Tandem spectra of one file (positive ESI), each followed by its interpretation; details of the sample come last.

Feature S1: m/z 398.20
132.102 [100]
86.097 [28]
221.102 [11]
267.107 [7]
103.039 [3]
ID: By mass alone: 86.097 C5H12N+. Commonly read as 86.097 (leucine or isoleucine immonium), though other structures fit. No confident formula. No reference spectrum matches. tR 43 s.

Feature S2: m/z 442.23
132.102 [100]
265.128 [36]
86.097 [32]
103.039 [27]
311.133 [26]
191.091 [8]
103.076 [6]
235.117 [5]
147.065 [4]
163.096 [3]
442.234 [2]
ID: Reads as magnesium adduct ion (MgC17H39N2O7Cl+). tR 43 s.

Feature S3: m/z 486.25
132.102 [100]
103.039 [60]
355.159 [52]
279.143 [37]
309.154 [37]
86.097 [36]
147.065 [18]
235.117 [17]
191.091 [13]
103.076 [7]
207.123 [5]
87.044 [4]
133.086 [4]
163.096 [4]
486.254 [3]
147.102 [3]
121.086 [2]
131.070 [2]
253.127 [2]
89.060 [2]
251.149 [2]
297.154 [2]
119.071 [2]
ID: By mass alone: 103.039 C4H7O3+, 86.097 C5H12N+. Commonly read as 86.097 (leucine or isoleucine immonium), though other structures fit. No confident formula. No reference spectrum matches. tR 43 s.

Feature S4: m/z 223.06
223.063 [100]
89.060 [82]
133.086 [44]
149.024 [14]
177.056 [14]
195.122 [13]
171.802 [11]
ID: By mass alone: 89.060 C4H9O2+. Commonly read as 89.060 (polyethylene glycol unit), though other structures fit. No confident formula. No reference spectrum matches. tR 5 s.

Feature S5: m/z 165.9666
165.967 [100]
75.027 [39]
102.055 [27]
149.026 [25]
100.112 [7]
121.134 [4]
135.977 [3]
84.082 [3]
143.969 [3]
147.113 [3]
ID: No confident formula. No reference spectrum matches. tR 30 s.

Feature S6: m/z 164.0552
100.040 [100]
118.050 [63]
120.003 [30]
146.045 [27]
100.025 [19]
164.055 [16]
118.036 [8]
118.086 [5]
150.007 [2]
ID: By mass alone: 118.050 C4H8NO3+, 100.040 C4H6NO2+. No confident formula. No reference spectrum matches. tR 29 s.

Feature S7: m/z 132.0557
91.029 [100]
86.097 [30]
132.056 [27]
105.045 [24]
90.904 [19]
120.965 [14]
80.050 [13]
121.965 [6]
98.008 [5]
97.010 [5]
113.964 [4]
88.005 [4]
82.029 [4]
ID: By mass alone: 80.050 C5H6N+. No confident formula. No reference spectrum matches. tR 8 s.

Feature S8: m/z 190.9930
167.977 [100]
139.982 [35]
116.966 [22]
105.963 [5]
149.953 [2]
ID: Reads as inorganic or metal-containing ion. tR 19 s.

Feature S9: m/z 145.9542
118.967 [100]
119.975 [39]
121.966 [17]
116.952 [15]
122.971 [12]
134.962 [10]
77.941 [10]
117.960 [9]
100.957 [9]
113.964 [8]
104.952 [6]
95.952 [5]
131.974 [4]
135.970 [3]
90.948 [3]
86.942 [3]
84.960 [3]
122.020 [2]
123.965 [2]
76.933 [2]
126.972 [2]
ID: Reads as inorganic or metal-containing ion. tR 9 s.

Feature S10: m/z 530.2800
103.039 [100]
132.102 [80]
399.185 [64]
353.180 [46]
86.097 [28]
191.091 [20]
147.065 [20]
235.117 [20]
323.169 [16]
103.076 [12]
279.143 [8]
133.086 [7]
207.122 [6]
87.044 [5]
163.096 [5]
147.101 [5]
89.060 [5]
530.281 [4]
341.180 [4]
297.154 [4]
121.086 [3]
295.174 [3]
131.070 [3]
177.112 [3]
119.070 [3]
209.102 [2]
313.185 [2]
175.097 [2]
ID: By mass alone: 103.039 C4H7O3+, 87.044 C4H7O2+, 86.097 C5H12N+. Commonly read as 86.097 (leucine or isoleucine immonium), though other structures fit. No confident formula. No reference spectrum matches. tR 43 s.

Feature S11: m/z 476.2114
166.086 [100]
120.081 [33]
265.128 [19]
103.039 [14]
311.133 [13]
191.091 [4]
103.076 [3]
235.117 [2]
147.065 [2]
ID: By mass alone: 120.081 C8H10N+, 103.039 C4H7O3+. Commonly read as 120.081 (phenylalanine immonium), though other structures fit. No confident formula. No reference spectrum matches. tR 54 s.

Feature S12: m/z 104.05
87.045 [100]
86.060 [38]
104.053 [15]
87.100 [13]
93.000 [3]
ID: No confident formula. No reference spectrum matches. tR 42 s.

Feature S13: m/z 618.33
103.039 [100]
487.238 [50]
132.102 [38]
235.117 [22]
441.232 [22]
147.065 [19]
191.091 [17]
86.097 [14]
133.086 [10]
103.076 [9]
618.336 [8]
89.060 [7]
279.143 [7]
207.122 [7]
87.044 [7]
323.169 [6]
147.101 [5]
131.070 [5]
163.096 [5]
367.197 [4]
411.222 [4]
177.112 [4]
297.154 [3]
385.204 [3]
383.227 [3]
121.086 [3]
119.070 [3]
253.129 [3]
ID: By mass alone: 103.039 C4H7O3+, 89.060 C4H9O2+, 87.044 C4H7O2+, 86.097 C5H12N+. No confident formula. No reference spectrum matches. tR 49 s.

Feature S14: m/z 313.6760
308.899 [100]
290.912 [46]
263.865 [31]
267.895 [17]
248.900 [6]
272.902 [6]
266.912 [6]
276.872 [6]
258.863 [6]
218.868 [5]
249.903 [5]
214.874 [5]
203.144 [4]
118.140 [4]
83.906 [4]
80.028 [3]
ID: Reads as inorganic or metal-containing ion. tR 10 s.

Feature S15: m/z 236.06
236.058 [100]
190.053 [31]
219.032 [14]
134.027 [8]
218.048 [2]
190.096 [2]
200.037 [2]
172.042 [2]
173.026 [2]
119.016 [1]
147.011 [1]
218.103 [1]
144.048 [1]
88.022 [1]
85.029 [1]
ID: No confident formula. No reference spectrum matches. tR 40 s.

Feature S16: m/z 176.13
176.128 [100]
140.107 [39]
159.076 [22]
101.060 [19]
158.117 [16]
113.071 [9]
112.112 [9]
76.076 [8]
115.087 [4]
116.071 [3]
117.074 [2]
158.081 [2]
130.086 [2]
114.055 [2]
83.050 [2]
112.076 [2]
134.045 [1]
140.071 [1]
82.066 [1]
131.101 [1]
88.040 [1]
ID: By mass alone: 116.071 C5H10NO2+, 112.112 C7H14N+, 76.076 C3H10NO+. No confident formula. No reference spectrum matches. tR 40 s.

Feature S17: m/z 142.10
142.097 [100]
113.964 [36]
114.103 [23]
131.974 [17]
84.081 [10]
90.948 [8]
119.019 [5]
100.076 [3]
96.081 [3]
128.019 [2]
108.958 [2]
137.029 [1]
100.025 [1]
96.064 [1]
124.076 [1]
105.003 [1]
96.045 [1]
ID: No confident formula. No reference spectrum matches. tR 43 s.

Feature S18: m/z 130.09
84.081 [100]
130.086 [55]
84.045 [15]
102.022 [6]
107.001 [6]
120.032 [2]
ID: No confident formula. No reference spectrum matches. tR 27 s.

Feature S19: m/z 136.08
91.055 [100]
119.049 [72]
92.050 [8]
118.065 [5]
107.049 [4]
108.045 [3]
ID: No confident formula. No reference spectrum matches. tR 48 s.

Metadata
Organism or sample type: Homo sapiens
Instrument: Q Exactive
Study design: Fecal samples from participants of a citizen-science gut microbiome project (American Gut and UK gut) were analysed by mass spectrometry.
Method: Q Exactive
Material: feces
Project: AMG SeedGrant
